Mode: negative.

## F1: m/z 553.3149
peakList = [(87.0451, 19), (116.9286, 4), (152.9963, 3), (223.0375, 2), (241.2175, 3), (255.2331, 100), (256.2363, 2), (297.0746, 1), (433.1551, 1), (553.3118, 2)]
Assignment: Tentative composition C26H50O10P-. Retention time: 298 s. Collision energy 30.
Peaks: m/z 87.0451 C4H7O2-; m/z 255.2331 C16H31O2-; m/z 553.3118 C26H50O10P- (precursor)

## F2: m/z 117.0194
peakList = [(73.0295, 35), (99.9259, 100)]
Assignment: Ion formula C4H5O4-; adduct and structure open. The spectrum may be mixed. Retention time: 299 s. Collision energy 30.

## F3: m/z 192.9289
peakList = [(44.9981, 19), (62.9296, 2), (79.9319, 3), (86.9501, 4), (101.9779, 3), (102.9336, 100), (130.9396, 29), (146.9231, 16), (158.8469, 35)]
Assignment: Likely inorganic or metal-containing ion. Retention time: 299 s. Collision energy 30.

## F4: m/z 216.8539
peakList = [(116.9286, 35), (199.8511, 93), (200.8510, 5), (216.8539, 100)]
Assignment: Likely inorganic or metal-containing ion. Retention time: 299 s. Collision energy 30.

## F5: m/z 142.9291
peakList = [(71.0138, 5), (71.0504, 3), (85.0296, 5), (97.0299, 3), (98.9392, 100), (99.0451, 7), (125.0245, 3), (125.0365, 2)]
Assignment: Likely inorganic or metal-containing ion. Retention time: 299 s. Collision energy 30.

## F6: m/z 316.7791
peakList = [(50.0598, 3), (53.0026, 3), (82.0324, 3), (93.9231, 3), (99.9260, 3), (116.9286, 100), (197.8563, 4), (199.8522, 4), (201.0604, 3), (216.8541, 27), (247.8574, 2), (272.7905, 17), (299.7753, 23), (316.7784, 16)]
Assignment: Likely inorganic or metal-containing ion. Retention time: 300 s. Collision energy 30.

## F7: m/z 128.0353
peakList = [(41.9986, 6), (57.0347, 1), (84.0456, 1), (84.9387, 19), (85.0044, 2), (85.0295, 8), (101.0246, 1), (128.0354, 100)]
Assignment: Ion formula C5H6NO3-; adduct and structure open. Retention time: 300 s. Collision energy 30.

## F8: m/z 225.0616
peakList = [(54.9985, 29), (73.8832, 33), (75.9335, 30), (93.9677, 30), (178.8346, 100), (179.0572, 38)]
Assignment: Tentative composition C7H13O8-. Some main peaks are unassigned, so the spectrum may be mixed. Retention time: 300 s. Collision energy 30.

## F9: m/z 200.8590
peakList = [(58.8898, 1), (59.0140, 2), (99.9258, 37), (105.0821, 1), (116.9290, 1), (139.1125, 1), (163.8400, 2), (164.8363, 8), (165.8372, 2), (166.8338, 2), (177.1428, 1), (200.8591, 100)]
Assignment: Likely inorganic or metal-containing ion. Retention time: 300 s. Collision energy 30.

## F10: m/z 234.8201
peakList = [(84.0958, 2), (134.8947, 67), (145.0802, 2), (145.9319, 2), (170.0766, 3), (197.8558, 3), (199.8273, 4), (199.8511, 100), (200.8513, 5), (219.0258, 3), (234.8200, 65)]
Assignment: Likely inorganic or metal-containing ion. Retention time: 301 s. Collision energy 30.

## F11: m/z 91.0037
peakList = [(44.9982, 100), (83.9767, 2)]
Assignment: Ion formula C2H3O4-; adduct and structure open. This scan alone may not settle the call. Retention time: 301 s. Collision energy 30.
Peaks: m/z 44.9982 CHO2- (CH2O2 lost)

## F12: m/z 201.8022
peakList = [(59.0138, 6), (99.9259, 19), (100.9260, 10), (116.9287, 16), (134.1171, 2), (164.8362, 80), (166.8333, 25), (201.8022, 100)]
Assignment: Likely inorganic or metal-containing ion. Retention time: 301 s. Collision energy 30.

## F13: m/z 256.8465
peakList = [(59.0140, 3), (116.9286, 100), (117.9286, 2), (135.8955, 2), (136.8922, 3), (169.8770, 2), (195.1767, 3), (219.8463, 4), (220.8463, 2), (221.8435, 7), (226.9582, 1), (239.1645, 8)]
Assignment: Likely inorganic or metal-containing ion. Retention time: 301 s. Collision energy 30.

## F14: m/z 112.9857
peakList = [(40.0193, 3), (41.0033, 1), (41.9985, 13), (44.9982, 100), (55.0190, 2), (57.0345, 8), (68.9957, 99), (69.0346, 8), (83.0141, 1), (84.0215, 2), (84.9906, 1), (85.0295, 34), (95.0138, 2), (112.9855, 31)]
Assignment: Ion formula C2F3O2-; adduct and structure open. Retention time: 302 s. Collision energy 30.

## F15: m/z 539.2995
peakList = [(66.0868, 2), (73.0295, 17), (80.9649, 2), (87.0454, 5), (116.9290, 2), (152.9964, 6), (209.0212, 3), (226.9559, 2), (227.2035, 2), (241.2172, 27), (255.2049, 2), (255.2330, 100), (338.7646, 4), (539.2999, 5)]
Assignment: Ion C25H48O10P-, likely [M-H]- of C25H49O10P; structure open. Class: Glycerophospholipids. Retention time: 302 s. Collision energy 30.
Peaks: m/z 73.0295 C3H5O2-; m/z 87.0454 C4H7O2-; m/z 152.9964 C3H6O5P-; m/z 241.2172 C15H29O2-; m/z 255.2330 C16H31O2-; m/z 539.2999 C25H48O10P- (precursor)

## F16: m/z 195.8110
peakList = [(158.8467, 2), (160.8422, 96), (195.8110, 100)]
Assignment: Likely inorganic or metal-containing ion. Retention time: 302 s. Collision energy 30.

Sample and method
Source: Lacticaseibacillus casei
Instrument: Thermo Orbitrap Exploris 120
Study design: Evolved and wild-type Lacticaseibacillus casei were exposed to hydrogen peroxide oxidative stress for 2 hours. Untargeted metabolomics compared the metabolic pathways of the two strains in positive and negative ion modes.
Sample: method: negative ion mode, reversed phase; genotype: wild type; material: bacterial cells; medium: MRS; treatment: hydrogen peroxide oxidative stress; dose: 1.5 mM; time: 2 hours
Dataset: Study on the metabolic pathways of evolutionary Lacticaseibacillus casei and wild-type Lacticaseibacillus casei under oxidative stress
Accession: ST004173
